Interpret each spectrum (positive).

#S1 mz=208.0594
Vs (over 60%): 162.054 [C9H8NO2+ loss of CH2O2] | S (25 to 60%): 208.059 [C10H10NO4+ precursor] | M (5 to 25%): 144.040, 163.056, 190.049 [C10H8NO3+ loss of H2O], 206.043 | W (up to 5%): 108.078, 134.059, 148.086, 191.050, 206.080
Result: C10H10NO4+; most likely C10H9NO4 as [M+H]+. No structure assigned. This scan alone may not settle the call. (p = 0.92). RT = 0.7 min

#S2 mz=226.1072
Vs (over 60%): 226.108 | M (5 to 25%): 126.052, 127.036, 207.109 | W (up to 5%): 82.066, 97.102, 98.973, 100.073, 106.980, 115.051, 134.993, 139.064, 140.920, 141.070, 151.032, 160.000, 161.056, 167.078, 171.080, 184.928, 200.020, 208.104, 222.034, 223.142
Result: Ion formula probably C11H16NO4+. This scan alone may not settle the call. RT = 0.7 min

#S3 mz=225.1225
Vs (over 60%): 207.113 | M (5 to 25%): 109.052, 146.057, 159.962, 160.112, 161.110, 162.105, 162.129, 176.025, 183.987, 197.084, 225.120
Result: C11H17N2O3+; most likely C11H16N2O3 as [M+H]+. No structure assigned. RT = 1.0 min

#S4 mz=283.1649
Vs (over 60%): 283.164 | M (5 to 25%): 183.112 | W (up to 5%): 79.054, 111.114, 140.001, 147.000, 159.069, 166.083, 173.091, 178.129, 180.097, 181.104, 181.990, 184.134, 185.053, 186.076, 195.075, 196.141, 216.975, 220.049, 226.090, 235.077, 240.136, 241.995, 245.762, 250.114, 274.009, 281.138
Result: By mass alone: 79.054 C6H7+. RT = 1.0 min

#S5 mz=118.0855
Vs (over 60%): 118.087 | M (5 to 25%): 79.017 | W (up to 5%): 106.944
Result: Ion formula probably C5H12NO2+. This ion alone may not settle the call. RT = 1.2 min

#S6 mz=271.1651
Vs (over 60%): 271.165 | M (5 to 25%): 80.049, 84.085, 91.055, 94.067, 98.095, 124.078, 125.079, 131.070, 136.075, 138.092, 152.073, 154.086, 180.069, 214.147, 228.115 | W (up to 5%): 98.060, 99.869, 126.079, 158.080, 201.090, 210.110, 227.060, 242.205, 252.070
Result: Ion formula probably C13H23N2O4+. This ion alone may not settle the call. RT = 2.2 min

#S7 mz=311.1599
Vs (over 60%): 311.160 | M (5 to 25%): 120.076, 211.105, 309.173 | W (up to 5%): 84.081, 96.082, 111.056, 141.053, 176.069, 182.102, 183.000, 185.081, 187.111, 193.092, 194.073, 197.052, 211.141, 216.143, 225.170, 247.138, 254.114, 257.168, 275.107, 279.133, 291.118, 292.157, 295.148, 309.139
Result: Neutral losses: CH4O to 279.133. By mass alone: 111.056 C5H7N2O+, 84.081 C5H10N+. Possible markers: 84.081 (lysine or pipecolate immonium). RT = 2.3 min

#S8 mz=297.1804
Vs (over 60%): 180.102 [C10H14NO2+] | M (5 to 25%): 181.106, 295.130, 297.177 [C15H25N2O4+ precursor] | W (up to 5%): 80.050, 94.063, 201.125
Result: C15H25N2O4+; most likely C15H24N2O4 as [M+H]+. No structure assigned. This scan alone may not settle the call. (p = 0.73). RT = 2.3 min.
Structure candidates for C15H21NO4 [M+NH4]+, most likely first: 0.16 COC(=O)C(Cc1ccccc1)NC(=O)OC(C)(C)C; 0.84 other

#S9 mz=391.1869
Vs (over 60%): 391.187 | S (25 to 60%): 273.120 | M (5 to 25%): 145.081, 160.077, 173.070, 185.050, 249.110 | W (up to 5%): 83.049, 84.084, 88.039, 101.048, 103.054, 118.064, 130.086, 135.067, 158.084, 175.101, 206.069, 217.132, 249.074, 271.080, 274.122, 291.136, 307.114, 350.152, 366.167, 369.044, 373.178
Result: By mass alone: 118.064 C8H8N+, 103.054 C8H7+, 88.039 C3H6NO2+, 83.049 C5H7O+. RT = 2.4 min

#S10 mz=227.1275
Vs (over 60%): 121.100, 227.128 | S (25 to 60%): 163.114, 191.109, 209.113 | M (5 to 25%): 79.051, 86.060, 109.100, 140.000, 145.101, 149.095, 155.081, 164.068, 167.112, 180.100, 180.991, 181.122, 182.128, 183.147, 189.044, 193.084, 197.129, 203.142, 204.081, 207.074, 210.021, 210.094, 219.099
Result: The ion is C12H19O4+. RT = 2.5 min

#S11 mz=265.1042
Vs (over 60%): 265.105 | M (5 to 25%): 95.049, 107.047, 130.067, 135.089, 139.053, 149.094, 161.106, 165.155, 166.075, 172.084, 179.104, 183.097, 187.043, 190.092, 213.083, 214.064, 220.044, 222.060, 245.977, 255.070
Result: Ion formula probably C12H18NaO5+. This ion alone may not settle the call. RT = 2.5 min

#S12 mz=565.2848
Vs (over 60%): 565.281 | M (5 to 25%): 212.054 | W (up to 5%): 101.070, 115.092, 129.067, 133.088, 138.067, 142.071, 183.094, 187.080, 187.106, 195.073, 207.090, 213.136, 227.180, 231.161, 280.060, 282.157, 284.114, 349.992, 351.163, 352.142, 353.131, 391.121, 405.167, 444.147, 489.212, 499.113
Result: Ion formula probably C24H46NaO13+. This ion alone may not settle the call. RT = 2.5 min

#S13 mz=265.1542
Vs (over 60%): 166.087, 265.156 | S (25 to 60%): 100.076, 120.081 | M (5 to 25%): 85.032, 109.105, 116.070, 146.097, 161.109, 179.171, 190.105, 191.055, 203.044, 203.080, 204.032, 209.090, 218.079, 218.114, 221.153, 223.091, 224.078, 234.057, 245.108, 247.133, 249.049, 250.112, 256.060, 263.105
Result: By mass alone: 120.081 C8H10N+, 116.070 C5H10NO2+, 100.076 C5H10NO+. Possible markers: 120.081 (phenylalanine immonium). RT = 2.5 min

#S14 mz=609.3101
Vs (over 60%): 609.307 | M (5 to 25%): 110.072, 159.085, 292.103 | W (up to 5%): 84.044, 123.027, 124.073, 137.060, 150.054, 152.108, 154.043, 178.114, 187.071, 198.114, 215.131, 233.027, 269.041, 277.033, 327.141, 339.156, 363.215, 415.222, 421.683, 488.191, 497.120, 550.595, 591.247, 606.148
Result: Ion formula probably C26H50NaO14+. This ion alone may not settle the call. RT = 2.5 min

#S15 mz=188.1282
Vs (over 60%): 86.097, 132.102 [C6H14NO2+ loss of C3H4O], 142.122 [C8H16NO+ loss of CH2O2] | M (5 to 25%): 83.086 [C6H11+], 91.053 [C7H7+ loss of C2H11NO3], 118.968, 121.071, 143.119, 151.057, 170.121, 175.026
Result: C9H18NO3+; most likely C9H17NO3 as [M+H]+. No structure assigned. Class: Carboxylic acids and derivatives. This scan alone may not settle the call. (p = 0.92). RT = 2.6 min

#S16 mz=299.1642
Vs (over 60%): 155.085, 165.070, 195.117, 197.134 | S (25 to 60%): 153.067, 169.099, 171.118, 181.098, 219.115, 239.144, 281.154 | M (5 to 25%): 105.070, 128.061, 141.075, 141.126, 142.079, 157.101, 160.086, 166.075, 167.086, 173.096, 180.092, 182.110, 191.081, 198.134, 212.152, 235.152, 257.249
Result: The ion is C19H23O3+. RT = 2.7 min

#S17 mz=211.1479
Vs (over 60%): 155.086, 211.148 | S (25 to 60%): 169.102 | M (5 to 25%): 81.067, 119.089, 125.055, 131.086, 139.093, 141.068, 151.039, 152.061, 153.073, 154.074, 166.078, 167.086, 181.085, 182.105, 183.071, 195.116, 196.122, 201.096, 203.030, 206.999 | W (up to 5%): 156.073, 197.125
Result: Ion formula probably C16H19+. RT = 2.7 min

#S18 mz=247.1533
Vs (over 60%): 229.141 [C12H21O4+ loss of H2O] | S (25 to 60%): 147.114, 165.126 [C11H17O+ loss of CH6O4] | M (5 to 25%): 81.072, 83.081, 91.054 [C7H7+], 97.063, 109.065 [C7H9O+], 119.085 [C9H11+], 120.084, 121.099, 123.119, 128.065, 133.083, 141.068, 148.121, 152.061, 155.062, 171.109, 175.107, 193.116, 209.052, 211.136, 216.046, 219.137, 230.154, 245.048 | W (up to 5%): 163.093
Result: C12H23O5+; most likely C12H22O5 as [M+H]+. No structure assigned. This scan alone may not settle the call. (p = 0.92). RT = 2.7 min.
Structure candidates for C12H22O5 [M+H]+, most likely first: 0.29 3-hydroxydodecanedioic acid, O=C(O)CCCCCCCCC(O)CC(=O)O; 0.04 6-hydroxydodecanedioic acid, O=C(O)CCCCCC(O)CCCCC(=O)O; 0.04 5-hydroxydodecanedioic acid, O=C(O)CCCCCCC(O)CCCC(=O)O; 0.04 4-hydroxydodecanedioic acid, O=C(O)CCCCCCCC(O)CCC(=O)O (in silico); 0.59 other

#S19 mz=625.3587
Vs (over 60%): 344.171, 593.335 | S (25 to 60%): 343.169 [C24H23O2+], 468.251 [C31H34NO3+], 470.263 [C26H36N3O5+], 594.326, 622.026, 625.362 [C34H49N4O7+ precursor] | M (5 to 25%): 211.119 [C9H15N4O2+], 216.100 [C13H14NO2+], 224.137, 225.135 [C12H19NO3+•], 269.130, 271.147, 283.144 [C17H19N2O2+], 285.160 [C17H21N2O2+], 299.144 [C22H19O+], 301.158 [C22H21O+], 329.148 [C18H21N2O4+], 345.179 [C19H25N2O4+], 346.188 [C22H24N3O+], 373.154, 408.225 [C24H30N3O3+], 466.240 [C22H34N4O7+•], 469.260, 498.260, 592.310 [C34H44N2O7+•], 595.367
Result: C34H49N4O7+; most likely C34H48N4O7 as [M+H]+. No structure assigned. Class: Tetrapyrroles and derivatives. This scan alone may not settle the call. (p = 0.89). RT = 2.8 min

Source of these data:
Source: Homo sapiens
MS platform: maXis
Sample metadata: material: feces; clinical group: healthy; method: reverse phase C18, ESI positive, maXis II; extract: methanol-water (1:1)
Data set: twin study
